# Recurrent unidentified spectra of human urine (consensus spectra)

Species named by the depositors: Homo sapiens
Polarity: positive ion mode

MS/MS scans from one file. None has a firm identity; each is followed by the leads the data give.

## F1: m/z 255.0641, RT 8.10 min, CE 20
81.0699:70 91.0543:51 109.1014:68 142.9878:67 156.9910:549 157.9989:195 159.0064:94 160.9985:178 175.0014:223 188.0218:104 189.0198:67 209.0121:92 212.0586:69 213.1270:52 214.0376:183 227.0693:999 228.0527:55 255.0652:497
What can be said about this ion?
Losses from the precursor: CO to 227.0693. Low-mass fragments fit 91.0543 C7H7+, 81.0699 C6H9+. Ranked ion formulas (unconfirmed): C9H12N4O3P+ (score 0.20, explains 71%). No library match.

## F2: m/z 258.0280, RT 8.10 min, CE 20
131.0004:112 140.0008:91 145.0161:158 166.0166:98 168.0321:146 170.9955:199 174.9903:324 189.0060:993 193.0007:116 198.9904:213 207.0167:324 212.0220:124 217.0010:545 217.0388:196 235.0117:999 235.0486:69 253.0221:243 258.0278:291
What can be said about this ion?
Losses from the precursor: CH2O2 to 212.0220. Formula: undetermined. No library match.

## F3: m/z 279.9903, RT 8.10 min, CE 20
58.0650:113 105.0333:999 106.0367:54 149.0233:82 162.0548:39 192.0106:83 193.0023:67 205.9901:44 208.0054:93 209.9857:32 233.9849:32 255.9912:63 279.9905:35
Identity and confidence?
Low-mass fragments fit 149.0233 C8H5O3+, 105.0333 C7H5O+, 58.0650 C3H8N+. Often a marker: 105.0333 (benzoyl); isomers are possible. Formula: undetermined. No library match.

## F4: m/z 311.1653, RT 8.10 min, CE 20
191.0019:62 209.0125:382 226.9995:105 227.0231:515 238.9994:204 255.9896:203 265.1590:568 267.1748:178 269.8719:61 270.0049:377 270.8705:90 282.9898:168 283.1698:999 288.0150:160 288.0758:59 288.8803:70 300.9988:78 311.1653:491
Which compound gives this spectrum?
Losses from the precursor: CO to 283.1698, CO2 to 267.1748, CH2O2 to 265.1590. Formula: undetermined. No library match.

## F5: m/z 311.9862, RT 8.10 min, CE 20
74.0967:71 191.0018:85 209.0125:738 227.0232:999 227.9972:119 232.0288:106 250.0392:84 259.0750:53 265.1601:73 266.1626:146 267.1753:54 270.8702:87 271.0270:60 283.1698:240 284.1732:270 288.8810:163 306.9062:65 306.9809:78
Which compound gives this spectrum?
Losses from the precursor: SO3 to 232.0288. Low-mass fragments fit 74.0967 C4H12N+. Formula: undetermined. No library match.

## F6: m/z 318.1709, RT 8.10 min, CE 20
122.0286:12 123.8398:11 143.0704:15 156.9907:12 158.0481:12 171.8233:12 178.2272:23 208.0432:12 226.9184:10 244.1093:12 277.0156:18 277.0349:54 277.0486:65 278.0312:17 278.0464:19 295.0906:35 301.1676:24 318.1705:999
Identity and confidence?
Best ion formula, uncertain: C18H24NO4+. A better scan would help confirm this.

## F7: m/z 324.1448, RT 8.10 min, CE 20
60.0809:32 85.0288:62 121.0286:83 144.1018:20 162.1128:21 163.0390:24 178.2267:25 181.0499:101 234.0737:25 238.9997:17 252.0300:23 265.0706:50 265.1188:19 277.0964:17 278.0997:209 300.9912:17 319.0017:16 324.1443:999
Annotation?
C16H22NO6+; most likely C16H21NO6 as [M+H]+. No structure assigned.
Peak formulas, by exact mass: 324.1443: C16H22NO6+ (precursor); 265.0706: C13H13O6+ (loss of C3H9N); 181.0499: C9H9O4+; 163.0390: C9H7O3+; 162.1128: C7H16NO3+; 144.1018: C7H14NO2+; 121.0286: C7H5O2+; 85.0288: C4H5O2+; 60.0809: C3H10N+

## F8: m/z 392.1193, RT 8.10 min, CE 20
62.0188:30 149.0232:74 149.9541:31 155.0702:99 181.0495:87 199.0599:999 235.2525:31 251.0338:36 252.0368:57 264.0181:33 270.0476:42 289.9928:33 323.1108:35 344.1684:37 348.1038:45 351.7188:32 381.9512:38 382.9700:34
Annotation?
Best ion formula, uncertain: C15H22NO11+.
Peak formulas, by exact mass: 199.0599: C9H11O5+; 181.0495: C9H9O4+; 155.0702: C8H11O3+; 149.0232: C8H5O3+

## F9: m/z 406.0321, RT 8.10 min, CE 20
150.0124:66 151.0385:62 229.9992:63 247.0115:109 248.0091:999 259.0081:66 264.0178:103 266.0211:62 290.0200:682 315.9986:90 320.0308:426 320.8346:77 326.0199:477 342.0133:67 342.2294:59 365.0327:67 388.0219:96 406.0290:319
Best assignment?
Losses from the precursor: C3H2O3 to 320.0308. Ranked ion formulas (unconfirmed): C14H13N3NaO8S+ (score 0.44, explains 83%). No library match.

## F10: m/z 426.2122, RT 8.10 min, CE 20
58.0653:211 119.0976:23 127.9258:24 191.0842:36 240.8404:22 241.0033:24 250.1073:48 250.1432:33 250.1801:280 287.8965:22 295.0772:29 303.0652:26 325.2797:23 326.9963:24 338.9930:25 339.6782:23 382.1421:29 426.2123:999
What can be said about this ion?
Best ion formula, uncertain: C21H32NO8+.
Chance of each structure for C21H31NO8 [M+H]+: O-Desmethyltramadol glucuronide, CN(C)CC1CCCCC1(O)c1cccc(OC2OC(C(=O)O)C(O)C(O)C2O)c1 (0.38); other (0.62)
Peak formulas, by exact mass: 426.2123: C21H32NO8+ (precursor); 250.1801: C15H24NO2+; 250.1432: C14H20NO3+; 250.1073: C13H16NO4+; 58.0653: C3H8N+

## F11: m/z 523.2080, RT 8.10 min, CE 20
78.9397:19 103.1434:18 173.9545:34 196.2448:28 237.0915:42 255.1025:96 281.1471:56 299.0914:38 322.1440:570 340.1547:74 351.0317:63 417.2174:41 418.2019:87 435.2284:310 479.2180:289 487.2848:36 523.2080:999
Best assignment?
Losses from the precursor: CO2 to 479.2180. Ranked ion formulas (unconfirmed): C28H31N2O8+ (score 0.82, explains 77%). If C28H31N2O8+: main product ions: 479.2180 C27H31N2O6+, 435.2284 C26H31N2O4+, 418.2019 C26H28NO4+, 417.2174 C26H29N2O3+, 340.1547 C20H22NO4+, 322.1440 C20H20NO3+, 299.0914 C17H15O5+, 255.1025 C16H15O3+, 237.0915 C16H13O2+. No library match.

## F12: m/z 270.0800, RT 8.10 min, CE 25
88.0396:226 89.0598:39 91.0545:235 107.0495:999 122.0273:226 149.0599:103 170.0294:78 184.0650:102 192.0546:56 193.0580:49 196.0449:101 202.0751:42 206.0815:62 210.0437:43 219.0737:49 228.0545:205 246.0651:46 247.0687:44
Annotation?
C12H16NO4S+; most likely C12H15NO4S as [M+H]+. No structure assigned.
Peak formulas, by exact mass: 206.0815: C11H12NO3+ (loss of CH4OS); 149.0599: C9H9O2+; 122.0273: C3H8NO2S+; 107.0495: C7H7O+; 91.0545: C7H7+; 88.0396: C3H6NO2+

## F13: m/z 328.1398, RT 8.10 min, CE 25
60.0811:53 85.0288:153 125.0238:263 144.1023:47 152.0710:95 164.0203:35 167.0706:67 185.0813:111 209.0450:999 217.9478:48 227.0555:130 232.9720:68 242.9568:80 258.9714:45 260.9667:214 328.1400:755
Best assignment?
Best ion formula, uncertain: C15H22NO7+.
Peak formulas, by exact mass: 328.1400: C15H22NO7+ (precursor); 227.0555: C10H11O6+; 209.0450: C10H9O5+; 185.0813: C9H13O4+; 167.0706: C9H11O3+; 152.0710: C8H10NO2+; 144.1023: C7H14NO2+; 125.0238: C6H5O3+; 85.0288: C4H5O2+; 60.0811: C3H10N+

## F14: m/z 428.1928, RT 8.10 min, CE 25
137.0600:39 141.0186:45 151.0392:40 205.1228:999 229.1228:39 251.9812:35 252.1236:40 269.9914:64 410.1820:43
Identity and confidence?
Ranked ion formulas (unconfirmed): C20H30NO9+ (score 0.58, explains 68%); C21H34NO4S2+ (score 0.13, explains 72%). If C20H30NO9+: fragments: 410.1820 C20H28NO8+, 205.1228 C13H17O2+, 151.0392 C8H7O3+, 141.0186 C6H5O4+. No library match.

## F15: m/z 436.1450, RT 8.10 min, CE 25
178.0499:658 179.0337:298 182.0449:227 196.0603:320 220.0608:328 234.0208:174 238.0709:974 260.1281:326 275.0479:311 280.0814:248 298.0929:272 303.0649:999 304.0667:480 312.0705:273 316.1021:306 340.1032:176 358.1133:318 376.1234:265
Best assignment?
C17H26NO12+; most likely C17H25NO12 as [M+H]+. No structure assigned.
Peak formulas, by exact mass: 376.1234: C15H22NO10+ (loss of C2H4O2); 358.1133: C15H20NO9+ (loss of C2H6O3); 340.1032: C15H18NO8+ (loss of C2H8O4); 298.0929: C13H16NO7+; 260.1281: C15H18NO3+; 238.0709: C11H12NO5+; 220.0608: C11H10NO4+; 196.0603: C9H10NO4+; 182.0449: C8H8NO4+; 179.0337: C9H7O4+; 178.0499: C9H8NO3+

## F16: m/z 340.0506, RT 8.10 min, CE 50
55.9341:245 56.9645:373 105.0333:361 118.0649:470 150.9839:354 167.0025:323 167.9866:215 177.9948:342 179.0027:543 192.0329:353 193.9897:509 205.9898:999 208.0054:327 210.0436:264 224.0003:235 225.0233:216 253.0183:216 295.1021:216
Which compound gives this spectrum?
Low-mass fragments fit 118.0649 C8H8N+, 105.0333 C7H5O+. Often a marker: 105.0333 (benzoyl); isomers are possible. Formula: undetermined. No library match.

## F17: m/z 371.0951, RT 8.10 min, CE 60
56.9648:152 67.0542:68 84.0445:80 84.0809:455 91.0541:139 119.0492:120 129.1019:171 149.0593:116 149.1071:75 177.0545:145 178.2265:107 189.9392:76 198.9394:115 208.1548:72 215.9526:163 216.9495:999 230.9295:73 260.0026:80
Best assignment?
Low-mass fragments fit 149.1071 C9H13N2+, 91.0541 C7H7+, 84.0809 C5H10N+, 84.0445 C4H6NO+, 67.0542 C5H7+. Often a marker: 84.0809 (lysine or pipecolate immonium); isomers are possible. Formula: undetermined. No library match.

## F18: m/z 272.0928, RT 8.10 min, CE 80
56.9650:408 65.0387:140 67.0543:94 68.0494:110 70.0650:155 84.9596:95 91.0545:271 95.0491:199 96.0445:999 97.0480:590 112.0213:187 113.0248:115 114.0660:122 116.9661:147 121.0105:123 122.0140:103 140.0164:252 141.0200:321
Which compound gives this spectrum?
C10H19NNaO4S+; most likely C10H19NO4S as [M+Na]+. No structure assigned. A better scan would help confirm this.
Chance of each structure for C10H19NO4S [M+Na]+: N-acetylfelinine*, CC(=O)NC(CSC(C)(C)CCO)C(=O)O (0.33); other (0.67)
Peak formulas, by exact mass: 140.0164: C6H6NOS+; 121.0105: C7H5S+; 112.0213: C5H6NS+; 96.0445: C5H6NO+; 95.0491: C6H7O+; 91.0545: C7H7+; 70.0650: C4H8N+; 68.0494: C4H6N+; 67.0543: C5H7+; 65.0387: C5H5+

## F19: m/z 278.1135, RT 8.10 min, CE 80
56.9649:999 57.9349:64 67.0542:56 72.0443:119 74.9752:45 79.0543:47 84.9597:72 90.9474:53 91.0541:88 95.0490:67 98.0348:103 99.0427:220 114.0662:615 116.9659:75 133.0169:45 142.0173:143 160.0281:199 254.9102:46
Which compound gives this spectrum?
Low-mass fragments fit 114.0662 C4H8N3O+, 98.0348 C3H4N3O+, 95.0490 C6H7O+, 91.0541 C7H7+, 72.0443 C3H6NO+, 67.0542 C5H7+. Formula: undetermined. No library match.

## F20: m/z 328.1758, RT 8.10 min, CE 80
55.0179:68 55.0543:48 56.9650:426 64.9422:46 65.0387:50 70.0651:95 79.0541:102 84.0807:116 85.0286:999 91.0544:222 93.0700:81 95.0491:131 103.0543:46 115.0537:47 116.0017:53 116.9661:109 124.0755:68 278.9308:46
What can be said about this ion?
Best ion formula, uncertain: C16H26NO6+.
Peak formulas, by exact mass: 124.0755: C7H10NO+; 115.0537: C9H7+; 103.0543: C8H7+; 95.0491: C6H7O+; 93.0700: C7H9+; 91.0544: C7H7+; 85.0286: C4H5O2+; 84.0807: C5H10N+; 79.0541: C6H7+; 70.0651: C4H8N+; 65.0387: C5H5+; 55.0543: C4H7+; 55.0179: C3H3O+

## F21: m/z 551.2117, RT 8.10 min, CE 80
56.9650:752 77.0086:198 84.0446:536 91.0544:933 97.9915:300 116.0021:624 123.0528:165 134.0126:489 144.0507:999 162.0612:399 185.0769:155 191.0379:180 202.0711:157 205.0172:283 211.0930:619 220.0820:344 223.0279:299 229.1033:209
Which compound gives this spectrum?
The ion is C26H32N4NaO8+. A better scan would help confirm this.
Chance of each structure for C13H16N2O4 [2M+Na]+: Phenylacetylglutamine, NC(=O)CCC(NC(=O)Cc1ccccc1)C(=O)O (0.30); other (0.70)
Peak formulas, by exact mass: 229.1033: C6H17N2O7+; 220.0820: C8H14NO6+; 211.0930: C6H15N2O6+; 202.0711: C8H12NO5+; 185.0769: C4H13N2O6+; 123.0528: C4H8N2NaO+; 91.0544: C7H7+; 84.0446: C4H6NO+

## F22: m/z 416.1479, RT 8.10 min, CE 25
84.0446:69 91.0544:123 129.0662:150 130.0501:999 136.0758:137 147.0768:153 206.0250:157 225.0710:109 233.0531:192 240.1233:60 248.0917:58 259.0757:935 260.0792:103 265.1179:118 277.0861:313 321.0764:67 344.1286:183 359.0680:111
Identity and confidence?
Low-mass fragments fit 147.0768 C5H11N2O3+, 136.0758 C8H10NO+, 130.0501 C5H8NO3+, 129.0662 C5H9N2O2+, 91.0544 C7H7+, 84.0446 C4H6NO+. Formula: undetermined. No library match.

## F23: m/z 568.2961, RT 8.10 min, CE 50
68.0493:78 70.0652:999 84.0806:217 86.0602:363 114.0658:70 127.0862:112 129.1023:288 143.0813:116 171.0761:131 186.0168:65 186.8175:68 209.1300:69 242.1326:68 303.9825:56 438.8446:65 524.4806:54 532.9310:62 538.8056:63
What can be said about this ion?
Low-mass fragments fit 143.0813 C6H11N2O2+, 129.1023 C6H13N2O+, 86.0602 C4H8NO+, 84.0806 C5H10N+, 70.0652 C4H8N+, 68.0493 C4H6N+. Often a marker: 84.0806 (lysine or pipecolate immonium), 70.0652 (proline immonium); isomers are possible. Formula: undetermined. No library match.

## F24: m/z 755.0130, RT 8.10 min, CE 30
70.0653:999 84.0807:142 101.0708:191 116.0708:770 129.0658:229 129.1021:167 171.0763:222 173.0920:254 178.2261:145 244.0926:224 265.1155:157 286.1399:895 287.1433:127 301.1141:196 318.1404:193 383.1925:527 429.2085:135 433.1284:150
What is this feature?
Low-mass fragments fit 173.0920 C7H13N2O3+, 171.0763 C7H11N2O3+, 129.1021 C6H13N2O+, 129.0658 C5H9N2O2+, 116.0708 C5H10NO2+, 101.0708 C4H9N2O+, 84.0807 C5H10N+, 70.0653 C4H8N+. Often a marker: 70.0653 (proline immonium); isomers are possible. Formula: undetermined. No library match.

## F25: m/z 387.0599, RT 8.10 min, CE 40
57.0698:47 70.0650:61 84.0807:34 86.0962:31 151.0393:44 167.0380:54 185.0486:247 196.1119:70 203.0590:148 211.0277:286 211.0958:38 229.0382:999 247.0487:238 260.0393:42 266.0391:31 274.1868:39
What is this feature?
Losses from the precursor: C6H8O6 to 211.0277. Low-mass fragments fit 70.0650 C4H8N+. Formula: undetermined. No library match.
